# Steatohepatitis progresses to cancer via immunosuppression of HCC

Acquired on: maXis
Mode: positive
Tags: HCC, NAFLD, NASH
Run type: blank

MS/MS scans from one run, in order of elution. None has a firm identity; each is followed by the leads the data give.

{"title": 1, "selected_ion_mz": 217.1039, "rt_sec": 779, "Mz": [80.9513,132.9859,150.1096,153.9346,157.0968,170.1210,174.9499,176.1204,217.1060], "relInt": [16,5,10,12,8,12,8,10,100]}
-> Likely inorganic or metal-containing ion. This scan alone may not settle the call. Confidence 0.78.

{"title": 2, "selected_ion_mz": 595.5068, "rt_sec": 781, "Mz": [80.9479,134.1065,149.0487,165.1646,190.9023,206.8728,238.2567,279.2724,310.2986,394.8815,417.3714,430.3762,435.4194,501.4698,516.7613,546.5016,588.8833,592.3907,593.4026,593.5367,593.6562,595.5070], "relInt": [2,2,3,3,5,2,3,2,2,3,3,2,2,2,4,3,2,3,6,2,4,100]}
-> No annotation.

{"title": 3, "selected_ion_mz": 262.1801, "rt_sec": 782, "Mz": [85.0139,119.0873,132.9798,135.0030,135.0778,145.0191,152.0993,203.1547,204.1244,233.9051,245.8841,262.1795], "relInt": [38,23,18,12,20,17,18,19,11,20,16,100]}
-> Tentative composition C16H24NO2+. This scan alone may not settle the call.

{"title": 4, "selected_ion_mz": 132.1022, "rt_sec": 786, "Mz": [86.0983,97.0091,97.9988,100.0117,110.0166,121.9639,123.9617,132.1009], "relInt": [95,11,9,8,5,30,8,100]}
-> Composition C6H14NO2+; not identified further. This scan alone may not settle the call.

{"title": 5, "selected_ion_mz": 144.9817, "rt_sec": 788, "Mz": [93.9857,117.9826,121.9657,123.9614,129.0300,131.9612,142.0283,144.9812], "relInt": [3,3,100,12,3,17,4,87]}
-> Likely inorganic or metal-containing ion. Confidence 0.80.

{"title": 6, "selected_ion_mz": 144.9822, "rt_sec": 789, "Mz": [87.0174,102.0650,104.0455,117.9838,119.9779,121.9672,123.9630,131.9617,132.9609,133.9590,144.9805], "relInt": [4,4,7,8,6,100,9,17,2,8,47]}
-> Likely inorganic or metal-containing ion. Confidence 0.80.

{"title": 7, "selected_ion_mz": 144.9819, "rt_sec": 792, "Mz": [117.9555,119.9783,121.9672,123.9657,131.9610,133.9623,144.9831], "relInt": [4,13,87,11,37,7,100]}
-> Likely inorganic or metal-containing ion. Confidence 0.80.

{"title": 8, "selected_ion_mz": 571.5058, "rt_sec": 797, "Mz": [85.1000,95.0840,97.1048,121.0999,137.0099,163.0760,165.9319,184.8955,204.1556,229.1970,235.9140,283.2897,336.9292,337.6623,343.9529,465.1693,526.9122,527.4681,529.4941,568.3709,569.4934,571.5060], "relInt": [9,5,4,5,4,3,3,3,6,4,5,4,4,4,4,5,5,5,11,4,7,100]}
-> Mass differences fit C2H2O to 529.4941.

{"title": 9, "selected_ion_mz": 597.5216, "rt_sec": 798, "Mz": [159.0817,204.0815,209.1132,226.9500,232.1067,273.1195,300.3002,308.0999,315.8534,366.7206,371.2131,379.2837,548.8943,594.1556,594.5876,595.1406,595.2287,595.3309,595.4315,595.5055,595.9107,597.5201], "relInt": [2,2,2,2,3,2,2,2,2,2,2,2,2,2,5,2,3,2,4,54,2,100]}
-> Tentative composition C38H70NaO3+. This ion alone may not settle the call.

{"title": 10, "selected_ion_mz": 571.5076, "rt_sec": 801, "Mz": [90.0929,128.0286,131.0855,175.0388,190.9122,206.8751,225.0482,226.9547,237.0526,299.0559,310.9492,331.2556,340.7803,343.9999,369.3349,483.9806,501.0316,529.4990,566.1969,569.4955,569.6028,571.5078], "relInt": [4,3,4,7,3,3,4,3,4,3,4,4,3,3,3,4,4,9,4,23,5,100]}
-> Mass differences fit C2H2O to 529.4990.

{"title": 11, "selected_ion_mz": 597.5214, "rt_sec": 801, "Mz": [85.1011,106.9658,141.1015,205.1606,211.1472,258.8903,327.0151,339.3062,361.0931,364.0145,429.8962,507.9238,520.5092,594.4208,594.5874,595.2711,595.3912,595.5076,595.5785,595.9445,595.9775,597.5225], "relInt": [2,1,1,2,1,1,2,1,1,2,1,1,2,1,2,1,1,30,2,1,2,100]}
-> Ranked ion formulas (unconfirmed): C40H69O3+ 0.14; C35H69N2O5+ 0.12.

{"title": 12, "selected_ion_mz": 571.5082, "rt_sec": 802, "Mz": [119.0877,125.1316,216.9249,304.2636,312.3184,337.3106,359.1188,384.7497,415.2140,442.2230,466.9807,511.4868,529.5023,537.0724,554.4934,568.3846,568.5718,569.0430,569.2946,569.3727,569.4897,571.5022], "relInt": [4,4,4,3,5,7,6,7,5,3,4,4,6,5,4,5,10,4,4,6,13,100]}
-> Mass differences fit C2H4O2 to 511.4868.

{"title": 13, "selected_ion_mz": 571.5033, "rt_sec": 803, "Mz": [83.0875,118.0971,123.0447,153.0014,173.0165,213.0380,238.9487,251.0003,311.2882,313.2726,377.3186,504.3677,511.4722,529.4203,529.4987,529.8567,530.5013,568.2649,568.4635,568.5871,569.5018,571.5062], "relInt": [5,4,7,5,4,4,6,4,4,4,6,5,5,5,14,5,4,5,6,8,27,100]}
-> Unknown.

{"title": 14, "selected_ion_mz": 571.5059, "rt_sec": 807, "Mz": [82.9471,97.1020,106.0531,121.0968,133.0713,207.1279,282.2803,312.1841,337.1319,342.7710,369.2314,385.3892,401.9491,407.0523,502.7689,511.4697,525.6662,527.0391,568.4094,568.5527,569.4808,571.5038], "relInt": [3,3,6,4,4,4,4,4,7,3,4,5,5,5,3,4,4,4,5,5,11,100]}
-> Tentative composition C38H67O3+. This ion alone may not settle the call.

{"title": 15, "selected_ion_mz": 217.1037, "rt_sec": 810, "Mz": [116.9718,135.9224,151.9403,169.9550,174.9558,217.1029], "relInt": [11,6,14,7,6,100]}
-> Likely inorganic or metal-containing ion. This scan alone may not settle the call. Confidence 0.75.

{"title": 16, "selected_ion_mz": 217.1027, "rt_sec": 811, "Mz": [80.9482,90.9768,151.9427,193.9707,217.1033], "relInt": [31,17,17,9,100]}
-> Likely inorganic or metal-containing ion. This scan alone may not settle the call. Confidence 0.74.

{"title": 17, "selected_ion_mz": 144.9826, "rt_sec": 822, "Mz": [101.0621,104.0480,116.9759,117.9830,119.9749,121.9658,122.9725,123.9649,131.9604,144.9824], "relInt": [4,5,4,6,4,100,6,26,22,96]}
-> Likely inorganic or metal-containing ion. Confidence 0.80.

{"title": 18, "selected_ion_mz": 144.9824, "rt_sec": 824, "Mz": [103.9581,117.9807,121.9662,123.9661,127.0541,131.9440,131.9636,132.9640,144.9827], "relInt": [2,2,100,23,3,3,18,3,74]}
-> Composition C2H7ClO3P+; not identified further. This scan alone may not settle the call. Much of the strong signal is not assigned to this ion.

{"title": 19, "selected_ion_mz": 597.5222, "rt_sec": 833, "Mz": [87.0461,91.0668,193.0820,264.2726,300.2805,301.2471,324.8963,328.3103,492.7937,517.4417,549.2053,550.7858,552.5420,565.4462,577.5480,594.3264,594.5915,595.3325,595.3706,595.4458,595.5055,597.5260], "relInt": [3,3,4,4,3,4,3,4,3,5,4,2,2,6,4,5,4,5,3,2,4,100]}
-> Tentative composition C40H69O3+. This ion alone may not settle the call.

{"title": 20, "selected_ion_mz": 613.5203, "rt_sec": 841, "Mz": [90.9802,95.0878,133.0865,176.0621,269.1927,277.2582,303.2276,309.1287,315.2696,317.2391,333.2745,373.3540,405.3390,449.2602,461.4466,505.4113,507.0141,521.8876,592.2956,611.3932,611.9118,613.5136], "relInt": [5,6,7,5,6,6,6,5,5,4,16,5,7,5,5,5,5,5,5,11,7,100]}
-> Tentative composition C40H69O4+. This scan alone may not settle the call.

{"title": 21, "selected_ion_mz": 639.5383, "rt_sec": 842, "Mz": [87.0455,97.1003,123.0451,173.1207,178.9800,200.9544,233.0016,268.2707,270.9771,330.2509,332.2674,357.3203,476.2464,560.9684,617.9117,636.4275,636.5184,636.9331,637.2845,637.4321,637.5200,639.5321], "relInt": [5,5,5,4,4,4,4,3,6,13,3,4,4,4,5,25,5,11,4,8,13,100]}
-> No confident match or formula.

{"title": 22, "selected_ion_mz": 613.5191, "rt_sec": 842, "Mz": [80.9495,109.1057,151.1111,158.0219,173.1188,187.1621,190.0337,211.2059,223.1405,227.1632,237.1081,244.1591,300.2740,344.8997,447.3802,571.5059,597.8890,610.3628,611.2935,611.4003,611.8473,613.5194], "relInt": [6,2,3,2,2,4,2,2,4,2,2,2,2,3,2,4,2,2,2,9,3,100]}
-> Tentative composition C40H69O4+. This scan alone may not settle the call.
